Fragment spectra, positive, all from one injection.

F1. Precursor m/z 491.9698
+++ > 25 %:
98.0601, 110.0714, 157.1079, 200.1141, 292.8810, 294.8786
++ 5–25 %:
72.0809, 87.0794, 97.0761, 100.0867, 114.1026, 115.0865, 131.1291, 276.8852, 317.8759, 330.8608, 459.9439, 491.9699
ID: Precursor loses CH4O to 459.9439. Low-mass fragments fit 131.1291 C5H15N4+, 115.0865 C5H11N2O+, 114.1026 C5H12N3+, 110.0714 C5H8N3+, 100.0867 C4H10N3+, 97.0761 C5H9N2+, 72.0809 C4H10N+. Possible markers: 110.0714 (histidine immonium). No confident formula. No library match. RT 343 s.

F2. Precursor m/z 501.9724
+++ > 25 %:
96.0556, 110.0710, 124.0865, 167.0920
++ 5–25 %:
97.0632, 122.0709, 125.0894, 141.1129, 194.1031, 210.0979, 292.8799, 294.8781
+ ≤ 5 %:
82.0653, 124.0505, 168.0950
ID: Ion C16H18Br2N5O4+, likely [M+H]+ of C16H17Br2N5O4; structure open. RT 345 s.
Peaks:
210.0979 C8H12N5O2+
194.1031 C8H12N5O+
141.1129 C6H13N4+
124.0865 C6H10N3+
122.0709 C6H8N3+
110.0710 C5H8N3+
96.0556 C4H6N3+

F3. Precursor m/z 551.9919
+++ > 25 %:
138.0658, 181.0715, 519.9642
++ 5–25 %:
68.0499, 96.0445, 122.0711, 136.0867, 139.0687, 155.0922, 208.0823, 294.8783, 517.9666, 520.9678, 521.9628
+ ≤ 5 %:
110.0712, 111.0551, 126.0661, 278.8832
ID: Precursor loses CH4O to 519.9642. Low-mass fragments fit 155.0922 C6H11N4O+, 138.0658 C6H8N3O+, 136.0867 C7H10N3+, 122.0711 C6H8N3+, 68.0499 C4H6N+. No confident formula. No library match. RT 345 s.

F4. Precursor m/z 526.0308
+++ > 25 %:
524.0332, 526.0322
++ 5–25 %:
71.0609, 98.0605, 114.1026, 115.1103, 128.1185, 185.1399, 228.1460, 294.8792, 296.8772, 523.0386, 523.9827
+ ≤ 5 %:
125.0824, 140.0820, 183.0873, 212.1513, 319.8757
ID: Low-mass fragments fit 128.1185 C6H14N3+, 114.1026 C5H12N3+, 98.0605 C5H8NO+, 71.0609 C3H7N2+. No confident formula. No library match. RT 351 s.

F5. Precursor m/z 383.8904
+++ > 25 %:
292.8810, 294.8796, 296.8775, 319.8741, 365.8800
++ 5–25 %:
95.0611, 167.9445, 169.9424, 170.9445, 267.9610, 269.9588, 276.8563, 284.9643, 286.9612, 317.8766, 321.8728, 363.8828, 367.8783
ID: Reads as inorganic or metal-containing ion. RT 351 s.

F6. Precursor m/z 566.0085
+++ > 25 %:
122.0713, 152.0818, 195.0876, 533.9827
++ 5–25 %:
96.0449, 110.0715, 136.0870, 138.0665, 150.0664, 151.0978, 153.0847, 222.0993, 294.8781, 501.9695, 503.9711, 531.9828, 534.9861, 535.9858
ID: Precursor loses CH4O to 533.9827. Low-mass fragments fit 152.0818 C7H10N3O+, 138.0665 C6H8N3O+, 136.0870 C7H10N3+, 122.0713 C6H8N3+, 110.0715 C5H8N3+, 96.0449 C5H6NO+. No confident formula. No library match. RT 351 s.

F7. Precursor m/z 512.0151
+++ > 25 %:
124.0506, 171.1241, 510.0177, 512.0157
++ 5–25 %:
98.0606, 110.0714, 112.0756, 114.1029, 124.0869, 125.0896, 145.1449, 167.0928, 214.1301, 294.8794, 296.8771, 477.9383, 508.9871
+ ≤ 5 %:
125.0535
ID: Low-mass fragments fit 171.1241 C7H15N4O+, 145.1449 C6H17N4+, 124.0869 C6H10N3+, 124.0506 C5H6N3O+, 110.0714 C5H8N3+, 98.0606 C5H8NO+. No confident formula. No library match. RT 352 s.

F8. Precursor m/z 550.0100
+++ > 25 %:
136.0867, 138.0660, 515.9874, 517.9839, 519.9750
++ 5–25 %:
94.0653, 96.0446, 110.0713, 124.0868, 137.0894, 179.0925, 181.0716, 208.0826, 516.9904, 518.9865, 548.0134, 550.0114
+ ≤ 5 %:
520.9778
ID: Precursor loses CH4O to 517.9839. Low-mass fragments fit 138.0660 C6H8N3O+, 136.0867 C7H10N3+, 124.0868 C6H10N3+, 110.0713 C5H8N3+, 94.0653 C6H8N+. No confident formula. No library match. RT 356 s.

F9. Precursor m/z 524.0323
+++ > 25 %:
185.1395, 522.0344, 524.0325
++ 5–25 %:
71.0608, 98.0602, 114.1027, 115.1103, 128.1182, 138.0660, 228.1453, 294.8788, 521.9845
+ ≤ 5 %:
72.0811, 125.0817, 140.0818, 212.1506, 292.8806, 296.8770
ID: Low-mass fragments fit 140.0818 C6H10N3O+, 138.0660 C6H8N3O+, 128.1182 C6H14N3+, 125.0817 C5H9N4+, 114.1027 C5H12N3+, 72.0811 C4H10N+, 71.0608 C3H7N2+. No confident formula. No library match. RT 356 s.

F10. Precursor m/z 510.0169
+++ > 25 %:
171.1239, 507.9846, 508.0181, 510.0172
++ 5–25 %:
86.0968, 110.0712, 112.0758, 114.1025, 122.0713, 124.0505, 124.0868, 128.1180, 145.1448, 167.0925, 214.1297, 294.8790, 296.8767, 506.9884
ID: Low-mass fragments fit 171.1239 C7H15N4O+, 145.1448 C6H17N4+, 128.1180 C6H14N3+, 124.0868 C6H10N3+, 124.0505 C5H6N3O+, 122.0713 C6H8N3+, 114.1025 C5H12N3+, 110.0712 C5H8N3+, 86.0968 C5H12N+. Possible markers: 110.0712 (histidine immonium), 86.0968 (leucine or isoleucine immonium). No confident formula. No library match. RT 356 s.

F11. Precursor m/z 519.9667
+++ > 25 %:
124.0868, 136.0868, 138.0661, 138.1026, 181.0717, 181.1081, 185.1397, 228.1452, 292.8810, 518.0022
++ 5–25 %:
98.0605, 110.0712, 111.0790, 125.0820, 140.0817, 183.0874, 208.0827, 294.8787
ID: Low-mass fragments fit 140.0817 C6H10N3O+, 138.1026 C7H12N3+, 138.0661 C6H8N3O+, 136.0868 C7H10N3+, 125.0820 C5H9N4+, 124.0868 C6H10N3+, 110.0712 C5H8N3+, 98.0605 C5H8NO+. Possible markers: 110.0712 (histidine immonium). No confident formula. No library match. RT 356 s.

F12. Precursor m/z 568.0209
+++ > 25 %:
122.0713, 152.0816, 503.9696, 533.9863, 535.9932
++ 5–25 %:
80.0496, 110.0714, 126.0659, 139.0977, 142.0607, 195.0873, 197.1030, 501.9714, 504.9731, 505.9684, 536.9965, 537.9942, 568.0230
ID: Precursor loses CH4O to 535.9932. Low-mass fragments fit 152.0816 C7H10N3O+, 142.0607 C5H8N3O2+, 139.0977 C6H11N4+, 126.0659 C5H8N3O+, 122.0713 C6H8N3+, 110.0714 C5H8N3+, 80.0496 C5H6N+. Possible markers: 110.0714 (histidine immonium). No confident formula. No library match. RT 358 s.

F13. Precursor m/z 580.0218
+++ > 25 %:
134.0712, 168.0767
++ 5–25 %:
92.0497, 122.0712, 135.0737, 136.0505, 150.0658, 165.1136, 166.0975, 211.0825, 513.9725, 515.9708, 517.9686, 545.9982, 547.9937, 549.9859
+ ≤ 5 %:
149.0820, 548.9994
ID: Precursor loses CH4O to 547.9937. Low-mass fragments fit 168.0767 C7H10N3O2+, 166.0975 C8H12N3O+, 134.0712 C7H8N3+, 122.0712 C6H8N3+, 92.0497 C6H6N+. No confident formula. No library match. RT 358 s.

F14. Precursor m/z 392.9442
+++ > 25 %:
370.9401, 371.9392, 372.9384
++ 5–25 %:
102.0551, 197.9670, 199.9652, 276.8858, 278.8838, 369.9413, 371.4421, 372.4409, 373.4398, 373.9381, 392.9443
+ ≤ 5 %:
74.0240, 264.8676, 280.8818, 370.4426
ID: Reads as inorganic or metal-containing ion. RT 360 s.

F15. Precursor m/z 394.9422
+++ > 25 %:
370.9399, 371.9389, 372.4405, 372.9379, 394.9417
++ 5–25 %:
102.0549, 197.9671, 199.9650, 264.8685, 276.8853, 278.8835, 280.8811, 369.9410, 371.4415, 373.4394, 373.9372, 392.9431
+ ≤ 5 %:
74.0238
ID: Reads as inorganic or metal-containing ion. RT 361 s.

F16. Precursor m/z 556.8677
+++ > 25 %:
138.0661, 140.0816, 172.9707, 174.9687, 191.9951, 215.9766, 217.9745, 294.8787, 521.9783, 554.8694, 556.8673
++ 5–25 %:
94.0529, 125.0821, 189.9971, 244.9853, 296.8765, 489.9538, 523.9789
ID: Reads as inorganic or metal-containing ion. RT 362 s.

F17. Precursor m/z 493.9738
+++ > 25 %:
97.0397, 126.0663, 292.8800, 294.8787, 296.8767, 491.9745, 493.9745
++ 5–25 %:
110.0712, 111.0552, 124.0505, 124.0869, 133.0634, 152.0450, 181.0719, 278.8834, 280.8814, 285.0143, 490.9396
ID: Low-mass fragments fit 152.0450 C6H6N3O2+, 126.0663 C5H8N3O+, 124.0869 C6H10N3+, 124.0505 C5H6N3O+, 111.0552 C5H7N2O+, 110.0712 C5H8N3+, 97.0397 C4H5N2O+. Possible markers: 110.0712 (histidine immonium). No confident formula. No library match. RT 363 s.

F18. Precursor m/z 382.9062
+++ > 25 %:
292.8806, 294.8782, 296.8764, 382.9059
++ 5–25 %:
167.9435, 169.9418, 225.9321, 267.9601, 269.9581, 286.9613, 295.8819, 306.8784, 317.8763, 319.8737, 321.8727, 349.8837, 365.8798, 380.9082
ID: Reads as inorganic or metal-containing ion. RT 363 s.

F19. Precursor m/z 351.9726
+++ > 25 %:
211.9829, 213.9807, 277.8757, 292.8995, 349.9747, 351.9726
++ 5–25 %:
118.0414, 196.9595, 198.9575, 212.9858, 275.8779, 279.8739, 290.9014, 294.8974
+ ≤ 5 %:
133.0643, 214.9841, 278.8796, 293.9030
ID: Reads as inorganic or metal-containing ion. RT 364 s.

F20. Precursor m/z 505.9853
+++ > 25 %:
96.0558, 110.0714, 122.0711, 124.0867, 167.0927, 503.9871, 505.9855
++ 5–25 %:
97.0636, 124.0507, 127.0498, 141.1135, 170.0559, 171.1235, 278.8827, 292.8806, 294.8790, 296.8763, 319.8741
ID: Low-mass fragments fit 171.1235 C7H15N4O+, 170.0559 C6H8N3O3+, 141.1135 C6H13N4+, 127.0498 C5H7N2O2+, 124.0867 C6H10N3+, 124.0507 C5H6N3O+, 122.0711 C6H8N3+, 110.0714 C5H8N3+, 96.0558 C4H6N3+. Possible markers: 110.0714 (histidine immonium). No confident formula. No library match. RT 365 s.

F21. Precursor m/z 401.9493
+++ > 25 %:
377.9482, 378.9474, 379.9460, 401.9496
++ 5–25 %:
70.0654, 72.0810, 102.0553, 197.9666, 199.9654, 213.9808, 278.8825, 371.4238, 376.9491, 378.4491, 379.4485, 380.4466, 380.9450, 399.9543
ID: Reads as inorganic or metal-containing ion. RT 365 s.

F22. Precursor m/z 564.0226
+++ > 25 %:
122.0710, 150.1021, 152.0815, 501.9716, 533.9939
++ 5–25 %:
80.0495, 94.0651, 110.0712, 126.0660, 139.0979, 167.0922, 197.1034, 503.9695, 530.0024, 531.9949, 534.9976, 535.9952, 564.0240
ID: Precursor loses CH4O to 531.9949. Candidate ion formulas, none certain: C15H11FN7O16+ (score 0.50, explains 92%). If C15H11FN7O16+: assigned ions: 535.9952 C13H7FN7O16+, 530.0024 C14H8N7O16+, 80.0495 C5H6N+. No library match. RT 367 s.

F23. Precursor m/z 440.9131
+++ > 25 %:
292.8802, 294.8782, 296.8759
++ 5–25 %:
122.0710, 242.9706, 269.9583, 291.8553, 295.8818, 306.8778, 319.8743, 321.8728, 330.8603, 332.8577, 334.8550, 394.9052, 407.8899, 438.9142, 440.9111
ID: Reads as inorganic or metal-containing ion. RT 368 s.

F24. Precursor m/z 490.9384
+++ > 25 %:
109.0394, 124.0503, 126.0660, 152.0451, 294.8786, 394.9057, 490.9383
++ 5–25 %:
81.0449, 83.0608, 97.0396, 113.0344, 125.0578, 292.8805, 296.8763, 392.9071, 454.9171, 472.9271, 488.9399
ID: Reads as inorganic or metal-containing ion. RT 371 s.

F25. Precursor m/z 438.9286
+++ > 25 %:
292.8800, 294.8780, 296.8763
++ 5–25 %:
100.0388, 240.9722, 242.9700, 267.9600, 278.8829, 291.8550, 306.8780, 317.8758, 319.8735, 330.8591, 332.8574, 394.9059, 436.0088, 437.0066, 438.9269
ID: Reads as inorganic or metal-containing ion. RT 372 s.

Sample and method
Organism: Verongula (sponge)
Preparation in this study: Freeze-dried sponge tissue extracted in dichloromethane-methanol 1:1, resuspended in methanol; C18 reversed-phase UPLC, Bruker ImpactII Qq-TOF, positive ESI, data-dependent MS/MS.
Material: frozen sponge tissue
Method: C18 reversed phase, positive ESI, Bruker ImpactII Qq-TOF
Extract: dichloromethane-methanol (1:1)
Title: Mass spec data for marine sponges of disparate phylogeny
Tags: Marine sponge, Natural products
